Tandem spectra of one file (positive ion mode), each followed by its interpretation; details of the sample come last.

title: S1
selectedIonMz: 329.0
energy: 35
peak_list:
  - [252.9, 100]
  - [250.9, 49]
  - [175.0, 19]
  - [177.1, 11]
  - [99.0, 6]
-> Reads as inorganic or metal-containing ion. A better scan would help confirm this. Confidence 0.78. RT 2185 s.

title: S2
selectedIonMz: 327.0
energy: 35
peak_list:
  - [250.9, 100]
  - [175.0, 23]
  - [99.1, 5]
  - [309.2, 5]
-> Reads as inorganic or metal-containing ion. A better scan would help confirm this. Confidence 0.78. RT 2186 s.

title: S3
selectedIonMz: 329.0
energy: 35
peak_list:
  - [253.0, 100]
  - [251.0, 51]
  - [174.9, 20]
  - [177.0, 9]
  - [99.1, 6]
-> Reads as inorganic or metal-containing ion. A better scan would help confirm this. Confidence 0.78. RT 2186 s.

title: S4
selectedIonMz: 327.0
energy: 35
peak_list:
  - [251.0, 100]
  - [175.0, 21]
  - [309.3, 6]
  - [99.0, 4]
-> Reads as inorganic or metal-containing ion. A better scan would help confirm this. Confidence 0.78. RT 2188 s.

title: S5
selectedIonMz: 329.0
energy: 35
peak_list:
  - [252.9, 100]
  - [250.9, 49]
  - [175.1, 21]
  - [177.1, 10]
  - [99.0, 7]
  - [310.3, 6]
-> Reads as inorganic or metal-containing ion. Confidence 0.80. RT 2188 s.

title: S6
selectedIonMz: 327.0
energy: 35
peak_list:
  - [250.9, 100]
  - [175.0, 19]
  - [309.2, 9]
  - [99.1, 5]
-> Reads as inorganic or metal-containing ion. A better scan would help confirm this. Confidence 0.78. RT 2190 s.

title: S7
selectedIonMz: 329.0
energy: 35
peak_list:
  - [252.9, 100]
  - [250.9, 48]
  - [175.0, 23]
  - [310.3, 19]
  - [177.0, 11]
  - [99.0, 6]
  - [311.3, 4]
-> Reads as inorganic or metal-containing ion. Confidence 0.80. RT 2190 s.

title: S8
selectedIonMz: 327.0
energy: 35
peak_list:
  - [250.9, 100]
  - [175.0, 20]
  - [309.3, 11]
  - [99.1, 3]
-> Reads as inorganic or metal-containing ion. A better scan would help confirm this. Confidence 0.78. RT 2192 s.

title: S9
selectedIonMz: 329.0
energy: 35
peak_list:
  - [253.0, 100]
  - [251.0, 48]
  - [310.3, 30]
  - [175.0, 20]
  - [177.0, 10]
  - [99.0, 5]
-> Reads as inorganic or metal-containing ion. Confidence 0.65. RT 2192 s.

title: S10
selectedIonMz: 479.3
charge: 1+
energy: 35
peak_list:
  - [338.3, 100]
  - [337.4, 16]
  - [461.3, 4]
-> Tentative composition C23H45NO7P+. What was isolated is the M+1 isotope of that ion. Confidence 0.65. RT 2232 s.

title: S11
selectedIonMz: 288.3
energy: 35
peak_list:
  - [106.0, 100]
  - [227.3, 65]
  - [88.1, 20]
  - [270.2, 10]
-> Tentative composition C16H34NO3+. Confidence 0.85. RT 2263 s.

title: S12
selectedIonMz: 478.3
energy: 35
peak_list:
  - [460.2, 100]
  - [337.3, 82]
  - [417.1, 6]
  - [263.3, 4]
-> Tentative composition C23H45NO7P+. A better scan would help confirm this. RT 2266 s.

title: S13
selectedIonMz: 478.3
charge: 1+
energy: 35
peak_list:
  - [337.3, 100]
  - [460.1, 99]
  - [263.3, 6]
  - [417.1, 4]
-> Tentative composition C23H45NO7P+. A better scan would help confirm this. RT 2267 s.

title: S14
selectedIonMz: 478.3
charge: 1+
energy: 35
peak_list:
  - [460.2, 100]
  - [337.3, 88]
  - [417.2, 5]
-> Tentative composition C23H45NO7P+. A better scan would help confirm this. RT 2270 s.

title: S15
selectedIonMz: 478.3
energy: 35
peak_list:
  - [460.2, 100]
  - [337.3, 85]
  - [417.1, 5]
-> Tentative composition C23H45NO7P+. RT 2272 s.

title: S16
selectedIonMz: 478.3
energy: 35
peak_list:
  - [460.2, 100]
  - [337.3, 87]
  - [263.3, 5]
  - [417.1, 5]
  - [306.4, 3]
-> Tentative composition C23H45NO7P+. A better scan would help confirm this. RT 2274 s.

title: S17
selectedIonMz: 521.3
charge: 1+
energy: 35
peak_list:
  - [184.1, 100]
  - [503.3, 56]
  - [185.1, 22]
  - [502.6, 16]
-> Tentative composition C26H51NO7P+. What was isolated is the M+1 isotope of that ion. RT 2324 s.

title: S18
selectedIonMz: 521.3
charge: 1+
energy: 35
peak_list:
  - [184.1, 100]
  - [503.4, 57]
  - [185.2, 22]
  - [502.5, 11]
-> Tentative composition C26H51NO7P+. What was isolated is the M+1 isotope of that ion. Confidence 0.67. RT 2326 s.

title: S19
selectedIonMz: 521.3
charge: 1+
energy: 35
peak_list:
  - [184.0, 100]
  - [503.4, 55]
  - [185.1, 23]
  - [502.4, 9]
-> A weak lead: LPC 18:2, C26H50NO7P, [M+H]+. What was isolated is the M+1 isotope of that ion. Confidence 0.62. RT 2327 s.

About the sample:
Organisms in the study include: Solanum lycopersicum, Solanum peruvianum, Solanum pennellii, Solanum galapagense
MS platform: LTQ-FT (Thermo Fisher Scientific)
Sample metadata: tissue: fruit; cultivar: LA0372; organism: Solanum peruvianum
Title: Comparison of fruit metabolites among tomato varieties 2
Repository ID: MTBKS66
